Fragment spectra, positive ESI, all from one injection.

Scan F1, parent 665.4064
peak 95.0856 / 60 C7H11+, peak 105.0701 / 40 C8H9+, peak 107.0859 / 64 C8H11+, peak 117.0333 / 41 C8H5O+, peak 119.0855 / 59 C9H11+, peak 133.1015 / 40 C10H13+, peak 145.0286 / 288 C9H5O2+, peak 145.1012 / 48 C11H13+, peak 159.1171 / 63 C12H15+, peak 175.1483 / 53 C13H19+, peak 177.0548 / 1000 C10H9O3+, peak 187.1482 / 122 C14H19+, peak 189.1638 / 121 C14H21+, peak 191.1791 / 43 C14H23+, peak 195.0658 / 41 C10H11O4+, peak 201.1640 / 162 C15H21+, peak 203.1798 / 42 C15H23+, peak 213.1633 / 62 C16H21+, peak 215.1803 / 58 C16H23+, peak 219.1747 / 71 C15H23O+, peak 407.3313 / 101 C29H43O+, peak 453.3393 / 69 C30H45O3+.
Assignment: Ion C40H57O8+, likely [M+H]+ of C40H56O8; structure open. Class: Prenol lipids. Retention 5.2 min.
Candidates for C40H56O8 [M+H]+, with the chance of each: 3-O-trans-Feruloyleuscaphic acid, COc1cc(C=CC(=O)OC2C(O)CC3(C)C(CCC4(C)C3CC=C3C5C(C(=O)O)(CCC(C)C5(C)O)CCC34C)C2(C)C)ccc1O, p=14% | COc1cc(C=CC(=O)OCC2(C)C(O)C(O)CC3(C)C2CCC2(C)C3CC=C3C4CC(C)(C)CCC4(C(=O)O)CCC32C)ccc1O (in silico), p=3% | something else, p=83%

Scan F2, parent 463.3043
peak 95.0853 / 42 C7H11+, peak 112.9999 / 192, peak 120.0718 / 39, peak 169.0261 / 285, peak 262.2413 / 44, peak 386.0471 / 49, peak 445.2931 / 1000 C25H42NaO5+, peak 463.3023 / 893 C25H44NaO6+ precursor.
Assignment: Best ion formula, uncertain: C25H44NaO6+. Retention 5.2 min.

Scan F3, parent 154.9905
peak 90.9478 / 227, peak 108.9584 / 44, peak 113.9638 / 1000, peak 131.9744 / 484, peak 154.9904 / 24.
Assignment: Likely inorganic or metal-containing ion. Retention 5.3 min.

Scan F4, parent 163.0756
peak 105.0336 / 1000 C7H5O+, peak 163.0757 / 255 C10H11O2+ precursor.
Assignment: Ion C10H11O2+, likely [M+H]+ of C10H10O2; structure open. This scan alone may not settle the call. Retention 5.3 min.
Candidates for C10H10O2 [M+H]+, with the chance of each: Allyl benzoate, C=CCOC(=O)c1ccccc1, p=31% | Benzoylacetone, CC(=O)CC(=O)c1ccccc1, p=19% | 1-(7-methoxycyclohepta-1,3,4,6-tetraen-1-yl)ethanone, COC1=CC=C=CC=C1C(C)=O, p=13% | something else, p=37%

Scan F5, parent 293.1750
peak 107.0860 / 76 C8H11+, peak 121.1015 / 46 C9H13+, peak 181.0486 / 71, peak 191.1071 / 60 C12H15O2+, peak 209.1181 / 78 C12H17O3+, peak 230.8560 / 50, peak 237.1124 / 530 C13H17O4+, peak 293.1747 / 1000 C17H25O4+ precursor.
Assignment: Ion C17H25O4+, likely [M+H]+ of C17H24O4; structure open. This scan alone may not settle the call. Retention 5.3 min.

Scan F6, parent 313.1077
peak 81.0701 / 16 C6H9+, peak 83.0857 / 14 C6H11+, peak 85.1013 / 16, peak 91.0544 / 252 C7H7+, peak 95.0857 / 33 C7H11+, peak 109.1013 / 15, peak 149.0236 / 122 C8H5O3+, peak 155.0859 / 15 C12H11+, peak 159.1171 / 38, peak 173.1326 / 15, peak 197.1326 / 16 C15H17+, peak 211.1486 / 50, peak 253.1954 / 301, peak 270.0885 / 20, peak 281.1902 / 17, peak 297.0764 / 7, peak 298.0833 / 107 C17H14O5+•, peak 298.1142 / 7, peak 313.1070 / 1000 C18H17O5+ precursor.
Assignment: Ion C18H17O5+, likely [M+H]+ of C18H16O5; structure open. Retention 5.3 min.

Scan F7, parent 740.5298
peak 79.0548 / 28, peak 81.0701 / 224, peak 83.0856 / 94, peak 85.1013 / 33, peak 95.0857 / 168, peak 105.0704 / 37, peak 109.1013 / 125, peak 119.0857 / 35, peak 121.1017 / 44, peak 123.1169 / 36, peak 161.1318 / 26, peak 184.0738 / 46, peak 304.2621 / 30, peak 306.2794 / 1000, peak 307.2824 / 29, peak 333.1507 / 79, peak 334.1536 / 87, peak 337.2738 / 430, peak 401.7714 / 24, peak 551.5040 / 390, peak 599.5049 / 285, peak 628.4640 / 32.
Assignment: Low-mass fragments fit 109.1013 C8H13+, 95.0857 C7H11+, 83.0856 C6H11+, 81.0701 C6H9+. Candidate ion formulas, none certain: C39H75NNaO10+, score 0.15. Retention 5.4 min.

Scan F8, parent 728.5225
peak 79.0545 / 96 C6H7+, peak 81.0702 / 329 C6H9+, peak 83.0859 / 73 C6H11+, peak 91.0545 / 21, peak 93.0698 / 126 C7H9+, peak 95.0856 / 299 C7H11+, peak 97.1015 / 34, peak 105.0701 / 38, peak 107.0857 / 92 C8H11+, peak 109.1010 / 125 C8H13+, peak 113.0000 / 28, peak 119.0860 / 28, peak 121.1013 / 96 C9H13+, peak 123.1168 / 42 C9H15+, peak 133.1015 / 89 C10H13+, peak 135.1169 / 77 C10H15+, peak 137.1328 / 21, peak 147.1163 / 22, peak 169.0262 / 39, peak 184.0734 / 144 C5H15NO4P+, peak 263.2377 / 79 C18H31O+, peak 599.5034 / 1000 C39H67O4+.
Assignment: Best ion formula, uncertain: C40H75NO8P+. Retention 5.4 min.

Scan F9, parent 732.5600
peak 79.0546 / 50 C6H7+, peak 81.0702 / 314 C6H9+, peak 83.0857 / 96 C6H11+, peak 85.1015 / 96 C6H13+, peak 86.0970 / 34, peak 93.0700 / 103 C7H9+, peak 95.0856 / 306 C7H11+, peak 97.1013 / 88 C7H13+, peak 107.0857 / 37, peak 109.1013 / 167 C8H13+, peak 119.0855 / 32, peak 121.1013 / 44 C9H13+, peak 123.1168 / 43 C9H15+, peak 133.1012 / 39, peak 137.1327 / 39, peak 147.1169 / 35, peak 169.0263 / 101 C4H10O5P+, peak 184.0737 / 328 C5H15NO4P+, peak 263.2375 / 41 C18H31O+, peak 575.5012 / 238 C37H67O4+, peak 603.5353 / 1000 C39H71O4+, peak 620.4724 / 35.
Assignment: Best ion formula, uncertain: C40H79NO8P+. This scan alone may not settle the call. Retention 5.4 min.

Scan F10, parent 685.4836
peak 79.0545 / 142 C6H7+, peak 81.0701 / 261 C6H9+, peak 83.0859 / 69 C6H11+, peak 85.1014 / 72 C6H13+, peak 93.0699 / 154 C7H9+, peak 95.0855 / 316 C7H11+, peak 97.1011 / 71 C7H13+, peak 105.0699 / 55 C8H9+, peak 107.0857 / 133 C8H11+, peak 109.1013 / 217 C8H13+, peak 119.0855 / 57 C9H11+, peak 121.1012 / 151 C9H13+, peak 135.1169 / 77 C10H15+, peak 147.1167 / 60 C11H15+, peak 161.1328 / 45 C12H17+, peak 169.0266 / 239 C4H10O5P+, peak 243.2106 / 66 C18H27+, peak 261.2210 / 174 C18H29O+, peak 313.2736 / 131 C19H37O3+, peak 317.2474 / 190 C21H33O2+, peak 573.4012 / 65, peak 573.4875 / 1000 C37H65O4+.
Assignment: Tentatively CCC=CCC=CCC=CCCCCCCCC(=O)OC(COC(=O)CCCCCCCCCCCCCCC)COP(=O)(O)OC or a related isomer (C38H69O8P, [M+H]+). Class: Glycerophospholipids. Retention 5.4 min.
Candidates for C38H69O8P [M+H]+, with the chance of each: CCC=CCC=CCC=CCCCCCCCC(=O)OC(COC(=O)CCCCCCCCCCCCCCC)COP(=O)(O)OC, p=56% | CCC=CCC=CCC=CCCCCCCCC(=O)OCC(COP(=O)(O)OC)OC(=O)CCCCCCCCCCCCCCC (in silico), p=5% | something else, p=39%

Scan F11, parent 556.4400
peak 85.1014 / 151 C6H13+, peak 89.0599 / 1000 C4H9O2+, peak 117.0912 / 51 C6H13O2+, peak 133.0861 / 510 C6H13O3+, peak 134.0875 / 35, peak 177.1121 / 63 C8H17O4+, peak 257.2490 / 42 C16H33O2+, peak 371.2325 / 40, peak 376.0599 / 31, peak 539.4144 / 49 C28H59O9+.
Assignment: Tentatively Octaethylene glycol monododecyl ether, CCCCCCCCCCCCOCCOCCOCCOCCOCCOCCOCCOCCO or a related isomer (C28H58O9, [M+NH4]+). Class: Organooxygen compounds. Retention 5.4 min.
Candidates for C28H58O9 [M+NH4]+, with the chance of each: Octaethylene glycol monododecyl ether, CCCCCCCCCCCCOCCOCCOCCOCCOCCOCCOCCOCCO, p=57% | something else, p=43%

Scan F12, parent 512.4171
peak 85.1013 / 183 C6H13+, peak 87.0441 / 23, peak 89.0598 / 1000 C4H9O2+, peak 93.9723 / 21, peak 117.0913 / 36, peak 133.0861 / 510 C6H13O3+, peak 177.1121 / 185 C8H17O4+, peak 257.2476 / 35, peak 301.2740 / 36, peak 315.1047 / 26, peak 319.7443 / 25, peak 327.2020 / 89 C14H31O8+, peak 433.4976 / 25, peak 495.3886 / 53 C26H55O8+.
Assignment: Tentatively Dodecylheptaglycol, CCCCCCCCCCCCOCCOCCOCCOCCOCCOCCOCCO or a related isomer (C26H54O8, [M+NH4]+). Retention 5.5 min.
Candidates for C26H54O8 [M+NH4]+, with the chance of each: Dodecylheptaglycol, CCCCCCCCCCCCOCCOCCOCCOCCOCCOCCOCCO, p=70% | something else, p=30%

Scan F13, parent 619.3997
peak 95.0859 / 170 C7H11+, peak 107.0857 / 160 C8H11+, peak 109.1014 / 118 C8H13+, peak 119.0495 / 99 C8H7O+, peak 119.0858 / 150 C9H11+, peak 121.1014 / 165 C9H13+, peak 123.1171 / 123 C9H15+, peak 133.1011 / 114 C10H13+, peak 135.1171 / 147 C10H15+, peak 147.0442 / 1000 C9H7O2+, peak 147.1171 / 153 C11H15+, peak 149.1326 / 105 C11H17+, peak 161.1323 / 100 C12H17+, peak 165.0549 / 404 C9H9O3+, peak 175.1477 / 163 C13H19+, peak 177.1639 / 180 C13H21+, peak 189.1639 / 303 C14H21+, peak 201.1643 / 227 C15H21+, peak 203.1796 / 404 C15H23+, peak 215.1798 / 178 C16H23+, peak 261.1856 / 192 C17H25O2+, peak 437.3408 / 267 C30H45O2+.
Assignment: Tentatively 3-O-cis-Coumaroylmaslinic acid, CC1(C)CCC2(C(=O)O)CCC3(C)C(=CCC4C5(C)CC(O)C(OC(=O)C=Cc6ccc(O)cc6)C(C)(C)C5CCC43C)C2C1 or a related isomer (C39H54O6, [M+H]+). Class: Prenol lipids. Retention 5.5 min.
Candidates for C39H54O6 [M+H]+, with the chance of each: 3-O-cis-Coumaroylmaslinic acid, CC1(C)CCC2(C(=O)O)CCC3(C)C(=CCC4C5(C)CC(O)C(OC(=O)C=Cc6ccc(O)cc6)C(C)(C)C5CCC43C)C2C1, p=17% | CC1CCC2(C(=O)O)CCC3(C)C(=CCC4C5(C)CC(O)C(OC(=O)C=Cc6ccc(O)cc6)C(C)(C)C5CCC43C)C2C1C, p=9% | something else, p=74%

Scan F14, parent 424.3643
peak 85.1013 / 169 C6H13+, peak 89.0599 / 1000, peak 95.0859 / 21, peak 97.1010 / 22, peak 133.0860 / 552, peak 177.1129 / 72, peak 195.1231 / 22, peak 239.1491 / 195 C10H23O6+, peak 257.2481 / 29, peak 407.3375 / 277 C22H47O6+.
Assignment: Likely Laureth-5, CCCCCCCCCCCCOCCOCCOCCOCCOCCO or a close isomer (C22H46O6, [M+NH4]+). Retention 5.5 min.
Candidates for C22H46O6 [M+NH4]+, with the chance of each: Laureth-5, CCCCCCCCCCCCOCCOCCOCCOCCOCCO, p=82% | something else, p=18%

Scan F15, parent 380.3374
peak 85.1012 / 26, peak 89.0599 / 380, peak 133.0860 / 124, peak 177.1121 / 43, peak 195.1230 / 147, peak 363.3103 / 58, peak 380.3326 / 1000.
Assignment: Precursor loses NH3 to 363.3103. Low-mass fragments fit 89.0599 C4H9O2+, 85.1012 C6H13+. Possible markers: 89.0599 (polyethylene glycol unit). Retention 5.5 min.

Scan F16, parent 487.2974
peak 263.0468 / 381 C13H12O4P+, peak 319.1095 / 498 C17H20O4P+, peak 375.1724 / 1000 C21H28O4P+, peak 431.2349 / 204 C25H36O4P+, peak 487.2937 / 24 C29H44O4P+ precursor.
Assignment: Tentatively CC(C)(C)c1cc2c(c(C(C)(C)C)c1)OP(=O)(O)Oc1c(cc(C(C)(C)C)cc1C(C)(C)C)C2 (C29H43O4P, [M+H]+). Retention 5.5 min.
Candidates for C29H43O4P [M+H]+, with the chance of each: CC(C)(C)c1cc2c(c(C(C)(C)C)c1)OP(=O)(O)Oc1c(cc(C(C)(C)C)cc1C(C)(C)C)C2, p=54% | CC(C)(C)c1ccc2c(C(C)(C)C)c1Cc1c(C(C)(C)C)ccc(c1C(C)(C)C)OP(=O)(O)O2, p=4% | COP1(=O)Oc2c(cc(C(C)(C)C)cc2C(C)(C)C)-c2cc(C(C)(C)C)cc(C(C)(C)C)c2O1, p=4% | CC(C)(C)c1cc2c(c(C(C)(C)C)c1)Cc1c(cc(C(C)(C)C)cc1C(C)(C)C)OP(=O)(O)O2, p=4% | something else, p=34%

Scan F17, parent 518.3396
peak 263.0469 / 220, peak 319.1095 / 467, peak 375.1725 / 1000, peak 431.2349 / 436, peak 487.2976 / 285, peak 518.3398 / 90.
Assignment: Precursor loses CH5N to 487.2976. Candidate ion formulas, none certain: C30H49NO4P+, score 0.28. Retention 5.5 min.

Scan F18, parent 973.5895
peak 263.0464 / 224 C13H12O4P+, peak 319.1096 / 384 C17H20O4P+, peak 375.1725 / 1000 C21H28O4P+, peak 431.2352 / 360, peak 487.2976 / 167.
Assignment: Best ion formula, uncertain: C58H87O8P2+. Retention 5.5 min.
Candidates for C29H43O4P [2M+H]+, with the chance of each: CC(C)(C)c1cc2c(c(C(C)(C)C)c1)OP(=O)(O)Oc1c(cc(C(C)(C)C)cc1C(C)(C)C)C2, p=30% | something else, p=70%

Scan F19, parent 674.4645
peak 83.0494 / 116 C5H7O+, peak 101.0601 / 46 C5H9O2+, peak 107.0493 / 166 C7H7O+ hydroxybenzyl, peak 149.0600 / 113 C9H9O2+, peak 159.0809 / 34, peak 161.0811 / 63 C7H13O4+, peak 163.1120 / 299 C11H15O+, peak 205.1221 / 23, peak 219.1748 / 151 C15H23O+ from *Cc1cc(C(C)(C)C)c(O)c(C(C)(C)C)c1, peak 267.1229 / 1000 C14H19O5+, peak 323.1855 / 886 C18H27O5+, peak 379.2474 / 43 C22H35O5+, peak 415.1755 / 386, peak 433.1862 / 226 C23H29O8+, peak 471.2383 / 333, peak 489.2490 / 177 C27H37O8+, peak 527.3010 / 340, peak 545.3128 / 52 C31H45O8+, peak 545.4551 / 40, peak 583.3595 / 43, peak 639.4241 / 22.
Assignment: [M+NH4]+ of C39H60O8, probably CC(C)(C)c1cc(CCC(=O)OCC(CO)(CO)COC(=O)CCc2cc(C(C)(C)C)c(O)c(C(C)(C)C)c2)cc(C(C)(C)C)c1O. Retention 5.6 min.
Candidates for C39H60O8 [M+NH4]+, with the chance of each: CC(C)(C)c1cc(CCC(=O)OCC(CO)(CO)COC(=O)CCc2cc(C(C)(C)C)c(O)c(C(C)(C)C)c2)cc(C(C)(C)C)c1O, p=77% | something else, p=23%

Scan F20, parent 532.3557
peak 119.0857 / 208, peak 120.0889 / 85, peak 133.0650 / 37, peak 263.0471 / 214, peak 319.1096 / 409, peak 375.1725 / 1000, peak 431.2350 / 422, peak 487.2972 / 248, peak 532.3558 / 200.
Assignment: Precursor loses C2H7N to 487.2972. Low-mass fragments fit 119.0857 C9H11+. Retention 5.6 min.

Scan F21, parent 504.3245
peak 263.0468 / 207 C13H12O4P+, peak 319.1095 / 410 C17H20O4P+, peak 375.1724 / 1000 C21H28O4P+, peak 431.2349 / 459 C25H36O4P+, peak 463.3187 / 44, peak 487.2976 / 269 C29H44O4P+.
Assignment: Tentatively CC(C)(C)c1cc2c(c(C(C)(C)C)c1)OP(=O)(O)Oc1c(cc(C(C)(C)C)cc1C(C)(C)C)C2 (C29H43O4P, [M+NH4]+). Retention 5.6 min.
Candidates for C29H43O4P [M+NH4]+, with the chance of each: CC(C)(C)c1cc2c(c(C(C)(C)C)c1)OP(=O)(O)Oc1c(cc(C(C)(C)C)cc1C(C)(C)C)C2, p=63% | something else, p=37%

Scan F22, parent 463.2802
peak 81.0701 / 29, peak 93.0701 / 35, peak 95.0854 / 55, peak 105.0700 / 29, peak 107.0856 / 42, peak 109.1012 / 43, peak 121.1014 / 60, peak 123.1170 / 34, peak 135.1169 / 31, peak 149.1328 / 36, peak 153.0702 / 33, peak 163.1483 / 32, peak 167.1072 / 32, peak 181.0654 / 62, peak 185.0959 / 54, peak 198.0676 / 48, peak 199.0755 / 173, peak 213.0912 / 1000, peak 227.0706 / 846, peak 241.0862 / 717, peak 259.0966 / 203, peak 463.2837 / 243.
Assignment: Likely siloxane background ion. This scan alone may not settle the call. Retention 5.6 min.

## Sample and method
Organism: Cucumis melo
Instrument: Q Exactive
Study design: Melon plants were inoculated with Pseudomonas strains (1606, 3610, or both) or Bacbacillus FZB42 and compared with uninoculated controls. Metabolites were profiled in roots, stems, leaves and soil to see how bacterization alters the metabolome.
Treatment: Bacillus FZB42
Material: root
Title: bacterized plants
